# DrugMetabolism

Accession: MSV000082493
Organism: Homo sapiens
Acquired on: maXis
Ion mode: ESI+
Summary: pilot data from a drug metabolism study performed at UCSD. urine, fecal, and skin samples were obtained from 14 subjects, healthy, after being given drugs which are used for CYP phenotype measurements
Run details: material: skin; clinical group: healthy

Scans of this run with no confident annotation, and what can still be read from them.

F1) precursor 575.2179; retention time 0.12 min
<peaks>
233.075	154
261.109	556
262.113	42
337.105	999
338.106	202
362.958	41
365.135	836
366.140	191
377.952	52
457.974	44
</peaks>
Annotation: Ion formula probably C31H36NaO9+. A better scan would help confirm this. Confidence 0.70.

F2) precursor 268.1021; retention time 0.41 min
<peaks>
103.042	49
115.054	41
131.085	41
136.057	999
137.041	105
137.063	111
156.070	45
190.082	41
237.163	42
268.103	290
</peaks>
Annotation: [M+H]+ of C10H13N5O4, probably Adenosine, Nc1ncnc2c1ncn2C1OC(CO)C(O)C1O. Confidence 0.76.
Peaks: 190.082: C6H12N3O4+ (loss of C4H2N2) | 268.103: C10H14N5O4+ (precursor)
Chance of each structure for C10H13N5O4 [M+H]+: Adenosine, Nc1ncnc2c1ncn2C1OC(CO)C(O)C1O (0.76) | something else (0.24)

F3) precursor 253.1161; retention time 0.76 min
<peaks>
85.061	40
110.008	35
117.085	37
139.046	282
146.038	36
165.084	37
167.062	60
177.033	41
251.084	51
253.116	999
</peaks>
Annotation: Ion formula probably C12H17N2O4+. A better scan would help confirm this.

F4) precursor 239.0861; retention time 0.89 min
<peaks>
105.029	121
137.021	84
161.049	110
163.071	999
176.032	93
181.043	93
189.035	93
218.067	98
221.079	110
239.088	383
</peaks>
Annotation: Tentative formulas, best first: C7H15N2O7+ (47% of fragment height).

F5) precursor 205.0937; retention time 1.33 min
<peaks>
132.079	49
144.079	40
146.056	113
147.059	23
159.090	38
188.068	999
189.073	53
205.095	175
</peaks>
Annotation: Neutral losses: NH3 to 188.068. Tentative formulas, best first: C9H14N2NaO2+ (78% of fragment height); C9H12F3N2+ (37% of fragment height).

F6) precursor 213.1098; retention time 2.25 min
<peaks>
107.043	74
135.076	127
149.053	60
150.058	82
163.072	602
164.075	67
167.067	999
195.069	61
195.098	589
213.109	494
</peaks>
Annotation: Ion formula probably C11H17O4+. A better scan would help confirm this. Some main peaks are unassigned, so the spectrum may be mixed.

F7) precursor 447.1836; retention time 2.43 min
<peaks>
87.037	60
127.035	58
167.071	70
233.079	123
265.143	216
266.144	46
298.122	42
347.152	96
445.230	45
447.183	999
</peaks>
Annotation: Not annotated.

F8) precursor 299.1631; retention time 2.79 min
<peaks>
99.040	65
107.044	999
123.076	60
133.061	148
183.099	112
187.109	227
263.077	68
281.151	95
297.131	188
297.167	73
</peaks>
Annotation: C19H23O3+; most likely C19H22O3 as [M+H]+. No structure assigned. Some main peaks are unassigned, so the spectrum may be mixed.

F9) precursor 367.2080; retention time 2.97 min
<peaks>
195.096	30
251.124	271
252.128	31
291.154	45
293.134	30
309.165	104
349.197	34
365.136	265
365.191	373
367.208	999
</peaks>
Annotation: Ion formula probably C20H31O6+. A better scan would help confirm this.

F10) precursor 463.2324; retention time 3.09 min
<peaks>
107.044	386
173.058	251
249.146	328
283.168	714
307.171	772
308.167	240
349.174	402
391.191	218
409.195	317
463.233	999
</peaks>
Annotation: C25H35O8+; most likely C25H34O8 as [M+H]+. No structure assigned. A better scan would help confirm this. Confidence 0.92.
Peaks: 173.058: C11H9O2+ | 249.146: C15H21O3+ | 283.168: C19H23O2+ (loss of C6H12O6) | 307.171: C14H27O7+ (loss of C11H8O) | 391.191: C25H27O4+ (loss of H8O4) | 409.195: C25H29O5+ (loss of 3 H2O) | 463.233: C25H35O8+ (precursor)

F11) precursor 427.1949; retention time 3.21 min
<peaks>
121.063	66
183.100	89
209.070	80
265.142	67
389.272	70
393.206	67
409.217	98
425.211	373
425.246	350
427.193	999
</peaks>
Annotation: Neutral losses: H2S to 393.206, C6H10O5 to 265.142.

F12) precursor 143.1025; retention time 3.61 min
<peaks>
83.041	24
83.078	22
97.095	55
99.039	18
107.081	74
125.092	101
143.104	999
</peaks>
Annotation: Ion formula probably C6H16NaO2+. A better scan would help confirm this. Confidence 0.57.
Peaks: 125.092: C6H14NaO+ (loss of H2O) | 143.104: C6H16NaO2+ (precursor)

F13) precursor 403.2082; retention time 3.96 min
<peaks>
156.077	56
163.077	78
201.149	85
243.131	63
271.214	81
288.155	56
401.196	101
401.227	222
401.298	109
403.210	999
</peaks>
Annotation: No confident match or formula.

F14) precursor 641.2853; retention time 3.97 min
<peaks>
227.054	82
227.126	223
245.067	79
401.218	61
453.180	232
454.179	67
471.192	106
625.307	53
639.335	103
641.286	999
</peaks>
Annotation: Ion formula probably C30H50KO12+. Another ion of the same compound would help confirm this.

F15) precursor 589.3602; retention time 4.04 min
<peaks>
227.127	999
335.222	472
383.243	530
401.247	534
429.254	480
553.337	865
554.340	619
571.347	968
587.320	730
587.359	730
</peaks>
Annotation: Neutral losses: H2O to 571.347, 2 H2O to 553.337. Tentative formulas, best first: C31H49N4O7+ (79% of fragment height).

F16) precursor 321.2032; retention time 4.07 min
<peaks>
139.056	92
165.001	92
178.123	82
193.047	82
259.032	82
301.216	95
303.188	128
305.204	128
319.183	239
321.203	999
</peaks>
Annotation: Unassigned.

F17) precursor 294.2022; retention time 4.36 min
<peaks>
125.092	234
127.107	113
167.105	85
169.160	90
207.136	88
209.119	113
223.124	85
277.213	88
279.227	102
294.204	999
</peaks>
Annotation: Ion formula probably C15H29NNaO3+. Another ion of the same compound would help confirm this.

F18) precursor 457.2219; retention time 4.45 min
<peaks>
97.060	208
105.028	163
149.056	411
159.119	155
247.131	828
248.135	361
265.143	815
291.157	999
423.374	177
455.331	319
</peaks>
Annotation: Ion formula probably C26H33O7+. This spectrum alone may not be enough to confirm it.

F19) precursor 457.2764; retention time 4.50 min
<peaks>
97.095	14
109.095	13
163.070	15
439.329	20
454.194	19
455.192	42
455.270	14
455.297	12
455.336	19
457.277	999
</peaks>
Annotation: Ion formula probably C22H42NaO8+. Another ion of the same compound would help confirm this.

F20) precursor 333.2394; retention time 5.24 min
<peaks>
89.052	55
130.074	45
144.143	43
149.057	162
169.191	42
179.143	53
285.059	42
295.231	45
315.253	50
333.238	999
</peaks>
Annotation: Ion formula C19H34NaO3+; adduct and structure open. Another ion of the same compound would help confirm this.

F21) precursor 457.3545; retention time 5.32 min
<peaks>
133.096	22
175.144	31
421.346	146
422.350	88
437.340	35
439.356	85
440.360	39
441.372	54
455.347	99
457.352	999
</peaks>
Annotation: Unknown.

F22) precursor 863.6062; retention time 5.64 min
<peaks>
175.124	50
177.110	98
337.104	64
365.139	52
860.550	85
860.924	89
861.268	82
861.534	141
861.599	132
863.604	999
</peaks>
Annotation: No annotation.

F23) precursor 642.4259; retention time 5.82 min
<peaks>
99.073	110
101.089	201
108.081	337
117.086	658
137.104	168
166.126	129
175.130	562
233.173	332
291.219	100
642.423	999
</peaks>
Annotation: Low-mass fragments fit 108.081 C7H10N+.

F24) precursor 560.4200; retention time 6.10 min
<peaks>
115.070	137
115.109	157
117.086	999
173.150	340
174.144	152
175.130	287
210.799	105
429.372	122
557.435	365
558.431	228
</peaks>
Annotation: Unassigned.
